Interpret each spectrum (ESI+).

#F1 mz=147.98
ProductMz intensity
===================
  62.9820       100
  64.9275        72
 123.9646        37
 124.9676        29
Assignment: Reads as inorganic or metal-containing ion. Retention time: 12.9 min.

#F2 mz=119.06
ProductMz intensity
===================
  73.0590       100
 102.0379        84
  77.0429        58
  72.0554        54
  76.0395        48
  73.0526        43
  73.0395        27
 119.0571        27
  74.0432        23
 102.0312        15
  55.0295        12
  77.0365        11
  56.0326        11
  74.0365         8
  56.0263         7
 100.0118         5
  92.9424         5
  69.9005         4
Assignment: Low-mass fragments fit 55.0295 C2H3N2+. Retention time: 12.9 min.

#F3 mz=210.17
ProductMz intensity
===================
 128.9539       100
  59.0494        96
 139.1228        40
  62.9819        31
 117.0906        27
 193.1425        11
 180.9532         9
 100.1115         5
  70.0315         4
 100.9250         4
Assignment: Low-mass fragments fit 139.1228 C8H15N2+. Retention time: 12.7 min.

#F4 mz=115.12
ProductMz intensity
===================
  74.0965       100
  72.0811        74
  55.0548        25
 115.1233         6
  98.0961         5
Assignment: No annotation. Retention time: 12.9 min.

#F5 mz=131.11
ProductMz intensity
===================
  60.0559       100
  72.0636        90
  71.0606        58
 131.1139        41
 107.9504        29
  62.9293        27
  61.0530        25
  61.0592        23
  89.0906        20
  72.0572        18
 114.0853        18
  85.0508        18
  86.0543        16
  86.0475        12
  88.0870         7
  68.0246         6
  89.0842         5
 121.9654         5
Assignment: No confident match or formula. Retention time: 12.8 min.

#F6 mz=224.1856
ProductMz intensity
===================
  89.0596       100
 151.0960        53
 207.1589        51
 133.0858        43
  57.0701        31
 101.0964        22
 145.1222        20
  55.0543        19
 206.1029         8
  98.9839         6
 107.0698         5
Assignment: Unknown. Retention time: 12.6 min.

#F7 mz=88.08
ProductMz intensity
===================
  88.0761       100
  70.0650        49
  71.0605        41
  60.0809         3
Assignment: Not annotated. Retention time: 12.6 min.

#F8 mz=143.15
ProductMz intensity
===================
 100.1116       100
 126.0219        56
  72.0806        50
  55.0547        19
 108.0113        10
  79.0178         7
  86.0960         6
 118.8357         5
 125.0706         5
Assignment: No confident match or formula. Retention time: 12.9 min.

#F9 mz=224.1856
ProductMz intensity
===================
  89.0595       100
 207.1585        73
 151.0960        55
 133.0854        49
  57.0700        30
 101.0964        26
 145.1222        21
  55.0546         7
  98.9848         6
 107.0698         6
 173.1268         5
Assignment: Low-mass fragments fit 107.0698 C4H11O3+. Retention time: 12.9 min.

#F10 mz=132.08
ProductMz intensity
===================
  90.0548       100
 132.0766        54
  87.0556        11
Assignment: No confident match or formula. Retention time: 12.7 min.

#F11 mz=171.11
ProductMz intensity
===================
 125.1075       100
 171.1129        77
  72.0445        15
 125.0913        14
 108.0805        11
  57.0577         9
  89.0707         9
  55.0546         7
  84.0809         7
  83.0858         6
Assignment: Low-mass fragments fit 89.0707 C3H9N2O+. Retention time: 12.8 min.

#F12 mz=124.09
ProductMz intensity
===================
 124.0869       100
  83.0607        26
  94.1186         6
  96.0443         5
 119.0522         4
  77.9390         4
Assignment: No annotation. Retention time: 12.7 min.

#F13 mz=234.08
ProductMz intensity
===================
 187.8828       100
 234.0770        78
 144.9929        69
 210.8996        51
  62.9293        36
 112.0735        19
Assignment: Reads as inorganic or metal-containing ion. A better scan would help confirm this. Retention time: 12.8 min.

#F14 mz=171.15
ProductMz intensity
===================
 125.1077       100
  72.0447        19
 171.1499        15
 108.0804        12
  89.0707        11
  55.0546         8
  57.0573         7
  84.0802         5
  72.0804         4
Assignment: Low-mass fragments fit 125.1077 C7H13N2+, 89.0707 C3H9N2O+, 72.0447 C3H6NO+, 55.0546 C4H7+. Retention time: 12.9 min.

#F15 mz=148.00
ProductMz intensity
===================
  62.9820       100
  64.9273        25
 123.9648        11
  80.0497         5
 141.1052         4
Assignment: Reads as inorganic or metal-containing ion. Retention time: 12.6 min.

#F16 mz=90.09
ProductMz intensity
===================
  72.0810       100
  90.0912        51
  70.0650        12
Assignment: Low-mass fragments fit 72.0810 C4H10N+. Retention time: 12.7 min.

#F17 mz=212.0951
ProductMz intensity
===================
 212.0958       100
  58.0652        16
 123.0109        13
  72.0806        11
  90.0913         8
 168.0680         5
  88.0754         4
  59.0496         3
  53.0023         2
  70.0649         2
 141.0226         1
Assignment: Low-mass fragments fit 90.0913 C4H12NO+, 88.0754 C4H10NO+, 72.0806 C4H10N+, 70.0649 C4H8N+, 59.0496 C3H7O+, 58.0652 C3H8N+. Retention time: 12.7 min.

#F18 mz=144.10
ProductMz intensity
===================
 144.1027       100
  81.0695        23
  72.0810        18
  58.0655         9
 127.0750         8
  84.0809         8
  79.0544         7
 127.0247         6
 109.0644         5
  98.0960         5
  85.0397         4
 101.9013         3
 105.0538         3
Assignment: Low-mass fragments fit 98.0960 C6H12N+, 85.0397 C3H5N2O+, 81.0695 C6H9+, 72.0810 C4H10N+. Retention time: 12.8 min.

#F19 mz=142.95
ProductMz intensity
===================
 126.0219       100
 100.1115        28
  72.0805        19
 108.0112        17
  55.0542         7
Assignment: Not annotated. Retention time: 12.7 min.

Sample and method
Organism: Homo sapiens
Instrument: Q Exactive
Material: urine
Method: pHILIC, Q Exactive, positive mode MS/MS
Extract: chloroform/methanol/water (1:3:1)
Smoking: NonSmoker
Clinical group: resistant hypertension patients
Project: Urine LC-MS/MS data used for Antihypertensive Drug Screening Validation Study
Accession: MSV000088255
